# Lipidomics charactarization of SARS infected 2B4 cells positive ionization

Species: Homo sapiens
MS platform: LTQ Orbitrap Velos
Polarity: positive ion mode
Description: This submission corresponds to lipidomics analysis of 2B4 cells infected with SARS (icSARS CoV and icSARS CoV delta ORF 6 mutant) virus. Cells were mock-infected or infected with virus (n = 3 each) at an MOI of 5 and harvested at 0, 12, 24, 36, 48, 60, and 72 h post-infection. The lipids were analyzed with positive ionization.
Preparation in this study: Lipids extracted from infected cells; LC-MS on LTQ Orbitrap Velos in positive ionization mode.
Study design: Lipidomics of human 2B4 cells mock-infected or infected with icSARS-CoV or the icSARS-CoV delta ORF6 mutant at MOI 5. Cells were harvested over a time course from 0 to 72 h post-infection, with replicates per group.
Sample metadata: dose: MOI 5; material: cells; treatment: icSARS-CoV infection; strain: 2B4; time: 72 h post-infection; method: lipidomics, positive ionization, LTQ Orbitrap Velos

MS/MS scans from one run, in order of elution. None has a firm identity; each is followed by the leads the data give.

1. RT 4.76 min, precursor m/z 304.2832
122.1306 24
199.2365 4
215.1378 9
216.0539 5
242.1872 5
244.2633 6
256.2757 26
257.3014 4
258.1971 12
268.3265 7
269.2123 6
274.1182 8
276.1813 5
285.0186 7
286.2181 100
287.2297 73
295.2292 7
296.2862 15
Composition C17H38NO3+; not identified further. A better scan would help confirm this. Some main peaks are unassigned, so the spectrum may be mixed.

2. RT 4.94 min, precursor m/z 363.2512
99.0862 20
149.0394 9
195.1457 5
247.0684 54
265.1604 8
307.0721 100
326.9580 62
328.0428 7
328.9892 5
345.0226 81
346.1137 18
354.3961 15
Ion formula probably C22H35O4+. A better scan would help confirm this. Some main peaks are unassigned, so the spectrum may be mixed.

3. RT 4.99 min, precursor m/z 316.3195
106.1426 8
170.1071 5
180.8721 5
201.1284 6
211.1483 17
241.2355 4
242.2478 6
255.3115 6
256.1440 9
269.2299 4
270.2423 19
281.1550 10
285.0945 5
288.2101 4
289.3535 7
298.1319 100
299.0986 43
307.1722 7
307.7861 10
Ion formula probably C19H42NO2+. Some main peaks are unassigned, so the spectrum may be mixed.

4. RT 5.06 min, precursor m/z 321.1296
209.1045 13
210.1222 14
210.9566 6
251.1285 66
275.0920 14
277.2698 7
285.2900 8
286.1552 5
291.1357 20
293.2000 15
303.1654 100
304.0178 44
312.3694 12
Ion formula probably C15H22NaO6+. A better scan would help confirm this. Some main peaks are unassigned, so the spectrum may be mixed.

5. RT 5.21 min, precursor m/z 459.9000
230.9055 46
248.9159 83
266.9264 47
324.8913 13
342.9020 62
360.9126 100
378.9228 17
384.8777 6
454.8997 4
Likely inorganic or metal-containing ion. (p = 0.80)

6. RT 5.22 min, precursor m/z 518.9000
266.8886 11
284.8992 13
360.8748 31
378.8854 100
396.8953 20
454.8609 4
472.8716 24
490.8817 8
Likely inorganic or metal-containing ion. (p = 0.80)

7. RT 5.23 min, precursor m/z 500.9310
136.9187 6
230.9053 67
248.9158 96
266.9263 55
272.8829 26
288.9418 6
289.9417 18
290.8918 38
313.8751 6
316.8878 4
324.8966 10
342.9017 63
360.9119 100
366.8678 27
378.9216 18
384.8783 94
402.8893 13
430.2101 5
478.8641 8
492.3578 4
Likely inorganic or metal-containing ion. (p = 0.80)

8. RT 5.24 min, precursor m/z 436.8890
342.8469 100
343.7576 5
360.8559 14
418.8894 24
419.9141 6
Likely inorganic or metal-containing ion. (p = 0.65)

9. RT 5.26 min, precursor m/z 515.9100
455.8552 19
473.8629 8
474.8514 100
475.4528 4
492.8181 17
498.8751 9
Likely inorganic or metal-containing ion. (p = 0.65)

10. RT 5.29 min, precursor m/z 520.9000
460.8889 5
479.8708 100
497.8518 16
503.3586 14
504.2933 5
Likely inorganic or metal-containing ion. (p = 0.65)

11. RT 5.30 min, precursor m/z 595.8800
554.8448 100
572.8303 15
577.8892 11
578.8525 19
Likely inorganic or metal-containing ion. (p = 0.80)

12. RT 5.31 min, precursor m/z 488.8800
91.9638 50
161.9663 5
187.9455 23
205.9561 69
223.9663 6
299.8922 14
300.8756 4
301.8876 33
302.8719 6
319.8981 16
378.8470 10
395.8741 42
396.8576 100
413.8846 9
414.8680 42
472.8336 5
Likely inorganic or metal-containing ion. (p = 0.80)

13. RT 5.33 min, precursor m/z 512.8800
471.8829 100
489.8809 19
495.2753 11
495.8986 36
Likely inorganic or metal-containing ion. (p = 0.65)

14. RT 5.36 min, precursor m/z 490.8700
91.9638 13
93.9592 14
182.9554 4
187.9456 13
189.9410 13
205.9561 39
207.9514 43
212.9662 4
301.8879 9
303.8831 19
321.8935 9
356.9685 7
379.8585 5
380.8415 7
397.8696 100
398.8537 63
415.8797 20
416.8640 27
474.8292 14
Likely inorganic or metal-containing ion. (p = 0.80)

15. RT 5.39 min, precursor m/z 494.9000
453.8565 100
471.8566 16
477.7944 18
Likely inorganic or metal-containing ion. A better scan would help confirm this. (p = 0.77)
